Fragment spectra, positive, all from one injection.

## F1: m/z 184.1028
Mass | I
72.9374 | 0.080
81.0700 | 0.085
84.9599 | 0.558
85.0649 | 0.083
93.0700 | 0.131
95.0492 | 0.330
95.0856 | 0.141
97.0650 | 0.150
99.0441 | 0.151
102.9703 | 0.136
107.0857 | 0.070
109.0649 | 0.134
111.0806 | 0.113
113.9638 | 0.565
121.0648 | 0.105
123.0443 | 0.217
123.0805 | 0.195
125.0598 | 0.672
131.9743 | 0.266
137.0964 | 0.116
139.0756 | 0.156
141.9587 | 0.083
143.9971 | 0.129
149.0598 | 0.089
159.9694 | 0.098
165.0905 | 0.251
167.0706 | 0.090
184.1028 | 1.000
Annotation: Small ions: 107.0857 C8H11+. No formula scored well. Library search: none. Eluted at 0.8 min.

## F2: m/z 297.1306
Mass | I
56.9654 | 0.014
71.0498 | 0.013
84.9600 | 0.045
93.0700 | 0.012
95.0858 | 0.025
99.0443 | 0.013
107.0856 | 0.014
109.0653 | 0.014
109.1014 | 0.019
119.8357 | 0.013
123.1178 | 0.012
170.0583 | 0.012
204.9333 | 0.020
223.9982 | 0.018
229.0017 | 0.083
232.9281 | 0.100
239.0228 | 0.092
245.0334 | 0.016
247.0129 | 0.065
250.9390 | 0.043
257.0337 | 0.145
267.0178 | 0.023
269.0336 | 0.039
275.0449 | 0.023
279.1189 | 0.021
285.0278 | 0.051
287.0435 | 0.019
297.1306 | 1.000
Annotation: Tentative composition C13H22NaO6+. The call may need more than this one scan. Eluted at 0.8 min.

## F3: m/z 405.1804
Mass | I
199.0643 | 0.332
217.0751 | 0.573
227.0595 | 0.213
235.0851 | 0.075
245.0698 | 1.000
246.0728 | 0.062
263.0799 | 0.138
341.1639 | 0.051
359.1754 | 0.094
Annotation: Formula candidates: C16H29N4O6S+ (100% of fragment height). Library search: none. Eluted at 0.9 min.

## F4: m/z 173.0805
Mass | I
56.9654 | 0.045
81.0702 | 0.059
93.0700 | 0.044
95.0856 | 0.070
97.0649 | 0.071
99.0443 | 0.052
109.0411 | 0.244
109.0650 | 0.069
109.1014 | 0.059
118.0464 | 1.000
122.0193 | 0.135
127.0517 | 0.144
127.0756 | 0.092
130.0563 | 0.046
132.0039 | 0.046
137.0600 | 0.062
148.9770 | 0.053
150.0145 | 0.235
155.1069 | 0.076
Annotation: Composition C8H13O4+; not identified further. A better scan would help confirm this. Some main peaks are unassigned, so the spectrum may be mixed. Eluted at 0.9 min.

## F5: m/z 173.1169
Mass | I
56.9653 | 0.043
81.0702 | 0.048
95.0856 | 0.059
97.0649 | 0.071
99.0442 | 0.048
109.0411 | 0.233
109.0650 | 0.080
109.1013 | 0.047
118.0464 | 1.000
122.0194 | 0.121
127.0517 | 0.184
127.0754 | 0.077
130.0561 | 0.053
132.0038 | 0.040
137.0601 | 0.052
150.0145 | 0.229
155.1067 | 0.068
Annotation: Ion C9H17O3+, likely [M+H]+ of C9H16O3; structure open. Some main peaks are unassigned, so the spectrum may be mixed. Eluted at 0.9 min.

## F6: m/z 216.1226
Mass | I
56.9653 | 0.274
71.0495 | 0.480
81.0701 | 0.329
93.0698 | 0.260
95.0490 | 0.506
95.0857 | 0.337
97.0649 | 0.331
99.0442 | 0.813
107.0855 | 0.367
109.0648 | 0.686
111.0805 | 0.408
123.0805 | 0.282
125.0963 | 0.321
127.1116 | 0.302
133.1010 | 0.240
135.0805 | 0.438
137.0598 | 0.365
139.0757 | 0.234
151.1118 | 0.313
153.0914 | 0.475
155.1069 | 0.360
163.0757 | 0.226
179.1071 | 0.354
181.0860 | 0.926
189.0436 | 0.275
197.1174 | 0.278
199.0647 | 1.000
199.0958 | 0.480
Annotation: Ion C10H18NO4+, likely [M+NH4]+ of C10H14O4; structure open. Eluted at 0.9 min.
Peaks:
- m/z 199.0958 C10H15O4+ loss of NH3
- m/z 181.0860 C10H13O3+ loss of H2O + NH3
- m/z 163.0757 C10H11O2+ loss of 2 H2O + NH3
- m/z 155.1069 C9H15O2+ loss of CH3NO2
- m/z 153.0914 C9H13O2+ loss of CH5NO2
- m/z 139.0757 C8H11O2+ loss of C2H7NO2
- m/z 137.0598 C8H9O2+ loss of C2H9NO2
- m/z 135.0805 C9H11O+ loss of CH7NO3
- m/z 127.1116 C8H15O+ loss of C2H3NO3
- m/z 125.0963 C8H13O+ loss of C2H5NO3
- m/z 111.0805 C7H11O+
- m/z 109.0648 C7H9O+
- m/z 107.0855 C8H11+
- m/z 99.0442 C5H7O2+
- m/z 97.0649 C6H9O+
- m/z 95.0857 C7H11+
- m/z 95.0490 C6H7O+
- m/z 93.0698 C7H9+
- m/z 81.0701 C6H9+
- m/z 71.0495 C4H7O+

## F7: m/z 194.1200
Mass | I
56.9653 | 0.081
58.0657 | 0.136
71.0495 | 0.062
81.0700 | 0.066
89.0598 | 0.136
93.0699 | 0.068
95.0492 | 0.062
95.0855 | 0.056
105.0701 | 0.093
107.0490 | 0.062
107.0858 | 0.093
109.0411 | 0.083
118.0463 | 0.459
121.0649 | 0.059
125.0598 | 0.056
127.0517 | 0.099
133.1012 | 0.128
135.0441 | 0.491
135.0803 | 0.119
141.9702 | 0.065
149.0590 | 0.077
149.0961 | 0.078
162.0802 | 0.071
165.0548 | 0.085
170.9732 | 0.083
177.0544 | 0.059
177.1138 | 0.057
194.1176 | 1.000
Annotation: Ion C11H16NO2+, likely [M+H]+ of C11H15NO2; structure open. Eluted at 0.9 min.
Peaks:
- m/z 194.1176 C11H16NO2+ precursor
- m/z 149.0961 C10H13O+ loss of CH3NO
- m/z 149.0590 C9H9O2+ loss of C2H7N
- m/z 135.0803 C9H11O+ loss of C2H5NO
- m/z 135.0441 C8H7O2+ loss of C3H9N
- m/z 133.1012 C10H13+ loss of CH3NO2
- m/z 125.0598 C7H9O2+ loss of C4H7N
- m/z 121.0649 C8H9O+ loss of C3H7NO
- m/z 107.0858 C8H11+ loss of C3H5NO2
- m/z 107.0490 C7H7O+ loss of C4H9NO
- m/z 105.0701 C8H9+ loss of C3H7NO2
- m/z 95.0855 C7H11+ loss of C4H5NO2
- m/z 95.0492 C6H7O+ loss of C5H9NO
- m/z 93.0699 C7H9+
- m/z 81.0700 C6H9+
- m/z 71.0495 C4H7O+
- m/z 58.0657 C3H8N+

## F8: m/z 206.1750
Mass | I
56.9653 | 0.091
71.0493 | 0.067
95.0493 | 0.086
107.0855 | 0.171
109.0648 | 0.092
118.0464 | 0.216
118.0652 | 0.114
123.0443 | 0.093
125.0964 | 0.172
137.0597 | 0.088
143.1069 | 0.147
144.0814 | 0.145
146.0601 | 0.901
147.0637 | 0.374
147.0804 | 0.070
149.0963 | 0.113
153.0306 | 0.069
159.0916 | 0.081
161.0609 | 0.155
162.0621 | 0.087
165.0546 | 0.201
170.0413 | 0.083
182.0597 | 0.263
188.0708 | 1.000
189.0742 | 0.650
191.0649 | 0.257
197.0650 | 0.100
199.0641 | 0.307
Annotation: Tentative composition C10H24NO3+. Some main peaks are unassigned, so the spectrum may be mixed. Eluted at 0.9 min.

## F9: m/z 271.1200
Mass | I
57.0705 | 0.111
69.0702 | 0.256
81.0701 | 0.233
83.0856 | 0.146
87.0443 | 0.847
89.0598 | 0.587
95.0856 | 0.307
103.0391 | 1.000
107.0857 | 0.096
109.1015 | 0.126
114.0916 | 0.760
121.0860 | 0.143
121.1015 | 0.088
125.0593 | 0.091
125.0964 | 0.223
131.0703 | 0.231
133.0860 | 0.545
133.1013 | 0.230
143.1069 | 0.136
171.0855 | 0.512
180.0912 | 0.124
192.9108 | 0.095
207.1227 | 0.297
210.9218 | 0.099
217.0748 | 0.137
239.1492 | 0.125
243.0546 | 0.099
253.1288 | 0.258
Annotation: Small ions: 133.1013 C10H13+, 125.0964 C8H13O+, 121.1015 C9H13+, 121.0860 C5H13O3+, 114.0916 C6H12NO+, 109.1015 C8H13+, 107.0857 C8H11+, 95.0856 C7H11+, 89.0598 C4H9O2+, 87.0443 C4H7O2+, 83.0856 C6H11+, 81.0701 C6H9+, 69.0702 C5H9+, 57.0705 C4H9+. No formula scored well. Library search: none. Eluted at 0.9 min.

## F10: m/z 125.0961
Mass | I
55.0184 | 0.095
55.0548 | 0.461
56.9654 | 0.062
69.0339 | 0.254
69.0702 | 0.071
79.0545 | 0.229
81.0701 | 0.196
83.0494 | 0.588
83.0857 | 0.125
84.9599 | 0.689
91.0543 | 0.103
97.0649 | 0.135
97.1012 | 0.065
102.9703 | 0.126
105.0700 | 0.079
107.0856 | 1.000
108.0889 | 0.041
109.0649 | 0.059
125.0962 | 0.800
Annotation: Ion C8H13O+, likely [M+H]+ of C8H12O; structure open. Eluted at 1.0 min.
Peaks:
- m/z 125.0962 C8H13O+ precursor
- m/z 109.0649 C7H9O+ loss of CH4
- m/z 107.0856 C8H11+ loss of H2O
- m/z 97.1012 C7H13+ loss of CO
- m/z 97.0649 C6H9O+ loss of C2H4
- m/z 91.0543 C7H7+ loss of CH6O
- m/z 83.0857 C6H11+ loss of C2H2O
- m/z 83.0494 C5H7O+ loss of C3H6
- m/z 81.0701 C6H9+ loss of C2H4O
- m/z 79.0545 C6H7+ loss of C2H6O
- m/z 69.0702 C5H9+ loss of C3H4O
- m/z 69.0339 C4H5O+ loss of C4H8
- m/z 55.0548 C4H7+ loss of C4H6O
- m/z 55.0184 C3H3O+ loss of C5H10
Chance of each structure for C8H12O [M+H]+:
- 3,5-Dimethyl-2-cyclohexen-1-one, CC1=CC(=O)CC(C)C1 (4%)
- 3,4-dimethylcyclohex-2-en-1-one, CC1=CC(=O)CCC1C (4%)
- 2,5-dimethylcyclohex-2-en-1-one, CC1=CCC(C)CC1=O (4%)
- not listed (88%)

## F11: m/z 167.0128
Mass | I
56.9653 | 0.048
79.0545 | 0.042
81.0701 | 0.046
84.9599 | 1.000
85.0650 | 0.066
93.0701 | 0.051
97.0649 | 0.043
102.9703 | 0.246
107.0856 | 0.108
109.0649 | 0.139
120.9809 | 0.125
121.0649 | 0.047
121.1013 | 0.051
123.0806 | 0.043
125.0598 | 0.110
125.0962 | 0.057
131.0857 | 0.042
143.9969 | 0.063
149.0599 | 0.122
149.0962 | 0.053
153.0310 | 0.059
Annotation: Reads as calcium adduct ion (CaC5H7N2O2+). A better scan would help confirm this. Eluted at 1.0 min.

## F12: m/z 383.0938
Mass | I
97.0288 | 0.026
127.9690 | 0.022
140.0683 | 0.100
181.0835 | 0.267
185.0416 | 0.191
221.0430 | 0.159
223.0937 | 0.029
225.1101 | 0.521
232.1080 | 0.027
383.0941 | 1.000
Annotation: Composition C15H20NaO10+; not identified further. Eluted at 1.0 min.

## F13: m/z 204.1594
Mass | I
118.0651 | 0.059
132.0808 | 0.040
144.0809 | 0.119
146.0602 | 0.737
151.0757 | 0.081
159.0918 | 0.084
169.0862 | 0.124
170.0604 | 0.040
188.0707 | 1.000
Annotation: Tentative composition C10H22NO3+. A better scan would help confirm this. Some main peaks are unassigned, so the spectrum may be mixed. Eluted at 1.0 min.

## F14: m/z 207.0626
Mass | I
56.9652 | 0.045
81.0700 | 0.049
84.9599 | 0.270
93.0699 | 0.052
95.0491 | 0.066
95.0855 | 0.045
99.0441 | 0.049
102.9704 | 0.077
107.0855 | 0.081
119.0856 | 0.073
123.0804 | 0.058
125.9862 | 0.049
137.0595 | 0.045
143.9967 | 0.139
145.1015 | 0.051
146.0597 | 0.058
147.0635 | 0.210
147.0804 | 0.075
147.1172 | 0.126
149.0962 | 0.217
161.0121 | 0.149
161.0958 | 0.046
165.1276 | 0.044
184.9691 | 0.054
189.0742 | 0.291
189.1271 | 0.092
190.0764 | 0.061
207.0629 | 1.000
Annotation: Composition C9H12NaO4+; not identified further. This ion alone may not settle the call. Eluted at 1.0 min.

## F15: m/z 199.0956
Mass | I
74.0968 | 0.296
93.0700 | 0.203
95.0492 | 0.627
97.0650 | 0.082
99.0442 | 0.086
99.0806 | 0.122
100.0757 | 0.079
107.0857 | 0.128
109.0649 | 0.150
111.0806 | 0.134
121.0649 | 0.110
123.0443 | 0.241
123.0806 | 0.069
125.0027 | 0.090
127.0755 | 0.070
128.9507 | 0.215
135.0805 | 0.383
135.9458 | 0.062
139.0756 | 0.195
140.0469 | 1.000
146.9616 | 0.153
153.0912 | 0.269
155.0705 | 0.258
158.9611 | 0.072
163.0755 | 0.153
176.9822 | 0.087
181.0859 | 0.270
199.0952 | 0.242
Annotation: Ion C10H15O4+, likely [M+H]+ of C10H14O4; structure open. A better scan would help confirm this. Eluted at 1.1 min.
Peaks:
- m/z 199.0952 C10H15O4+ precursor
- m/z 181.0859 C10H13O3+ loss of H2O
- m/z 163.0755 C10H11O2+ loss of 2 H2O
- m/z 155.0705 C8H11O3+ loss of C2H4O
- m/z 153.0912 C9H13O2+ loss of CH2O2
- m/z 140.0469 C7H8O3+•
- m/z 139.0756 C8H11O2+ loss of C2H4O2
- m/z 135.0805 C9H11O+ loss of CH2O2 + H2O
- m/z 127.0755 C7H11O2+ loss of C3H4O2
- m/z 123.0443 C7H7O2+ loss of C3H8O2
- m/z 121.0649 C8H9O+ loss of C2H6O3
- m/z 111.0806 C7H11O+ loss of C3H4O3
- m/z 109.0649 C7H9O+ loss of C3H6O3
- m/z 107.0857 C8H11+ loss of C2H4O4
- m/z 99.0806 C6H11O+
- m/z 99.0442 C5H7O2+
- m/z 97.0650 C6H9O+
- m/z 95.0492 C6H7O+
- m/z 93.0700 C7H9+

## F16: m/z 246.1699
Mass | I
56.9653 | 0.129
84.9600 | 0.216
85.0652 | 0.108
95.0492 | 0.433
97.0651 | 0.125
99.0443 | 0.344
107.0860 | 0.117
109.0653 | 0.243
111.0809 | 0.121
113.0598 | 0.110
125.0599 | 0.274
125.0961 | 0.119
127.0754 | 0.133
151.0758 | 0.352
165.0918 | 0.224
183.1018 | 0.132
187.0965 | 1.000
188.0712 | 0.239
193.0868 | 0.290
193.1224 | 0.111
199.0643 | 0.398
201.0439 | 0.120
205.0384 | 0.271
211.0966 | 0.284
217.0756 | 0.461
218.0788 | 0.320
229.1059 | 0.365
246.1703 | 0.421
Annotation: Ion C12H24NO4+, likely [M]+ of C12H24NO4; structure open. Eluted at 1.1 min.
Peaks:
- m/z 246.1703 C12H24NO4+ precursor
- m/z 193.1224 C12H17O2+ loss of 2 H2O + NH3
- m/z 187.0965 C9H15O4+ loss of C3H9N
- m/z 183.1018 C10H15O3+ loss of C2H9NO
- m/z 165.0918 C10H13O2+ loss of C2H11NO2
- m/z 151.0758 C9H11O2+ loss of C3H13NO2
- m/z 127.0754 C7H11O2+
- m/z 125.0961 C8H13O+
- m/z 125.0599 C7H9O2+
- m/z 113.0598 C6H9O2+
- m/z 111.0809 C7H11O+
- m/z 109.0653 C7H9O+
- m/z 107.0860 C8H11+
- m/z 99.0443 C5H7O2+
- m/z 97.0651 C6H9O+
- m/z 95.0492 C6H7O+
- m/z 85.0652 C5H9O+
Chance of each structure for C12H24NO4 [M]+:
- 2-(6-carboxyhexanoyloxy)ethyl-trimethylazanium, C[N+](C)(C)CCOC(=O)CCCCCC(=O)O (in silico) (12%)
- not listed (88%)

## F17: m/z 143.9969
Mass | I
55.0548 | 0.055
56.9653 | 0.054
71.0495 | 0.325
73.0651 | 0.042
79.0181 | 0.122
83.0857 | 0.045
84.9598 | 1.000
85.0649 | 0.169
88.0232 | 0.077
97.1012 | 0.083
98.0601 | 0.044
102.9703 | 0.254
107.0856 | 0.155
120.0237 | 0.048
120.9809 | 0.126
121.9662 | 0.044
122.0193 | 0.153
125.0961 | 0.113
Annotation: Reads as calcium adduct ion (CaC3H6NO3+). Eluted at 1.1 min.

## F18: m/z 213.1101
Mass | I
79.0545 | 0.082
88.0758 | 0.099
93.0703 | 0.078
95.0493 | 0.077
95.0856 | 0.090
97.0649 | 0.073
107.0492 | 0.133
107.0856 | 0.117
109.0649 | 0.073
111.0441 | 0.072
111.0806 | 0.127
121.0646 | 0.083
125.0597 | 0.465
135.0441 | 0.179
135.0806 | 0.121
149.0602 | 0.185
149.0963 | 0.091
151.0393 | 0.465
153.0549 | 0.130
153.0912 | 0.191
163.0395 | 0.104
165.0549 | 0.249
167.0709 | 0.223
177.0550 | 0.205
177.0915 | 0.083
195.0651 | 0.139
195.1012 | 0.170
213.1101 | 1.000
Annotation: Tentative composition C9H18NaO4+. The call may need more than this one scan. Eluted at 1.1 min.

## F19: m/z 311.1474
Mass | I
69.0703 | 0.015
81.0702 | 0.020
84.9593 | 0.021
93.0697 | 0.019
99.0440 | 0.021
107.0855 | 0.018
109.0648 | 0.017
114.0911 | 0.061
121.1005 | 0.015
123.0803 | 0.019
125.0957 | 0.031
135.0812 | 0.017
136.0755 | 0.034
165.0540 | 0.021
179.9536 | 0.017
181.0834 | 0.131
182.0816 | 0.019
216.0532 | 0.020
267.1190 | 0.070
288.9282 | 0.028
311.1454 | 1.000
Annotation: Tentative composition C14H24NaO6+. A better scan would help confirm this. Eluted at 1.1 min.
Peaks:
- m/z 311.1454 C14H24NaO6+ precursor
- m/z 181.0834 C8H14NaO3+
- m/z 165.0540 C9H9O3+
- m/z 135.0812 C9H11O+
- m/z 125.0957 C8H13O+
- m/z 121.1005 C9H13+
- m/z 109.0648 C7H9O+
- m/z 107.0855 C8H11+
- m/z 99.0440 C5H7O2+
- m/z 93.0697 C7H9+
- m/z 81.0702 C6H9+
- m/z 69.0703 C5H9+

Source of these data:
Source: Homo sapiens
MS platform: Q Exactive
Extract: ethanol-water (9:1)
Clinical group: healthy
Material: vagina
Method: C18 positive ESI, Q Exactive
Study: Amerindians UrbanizationGradient
Repository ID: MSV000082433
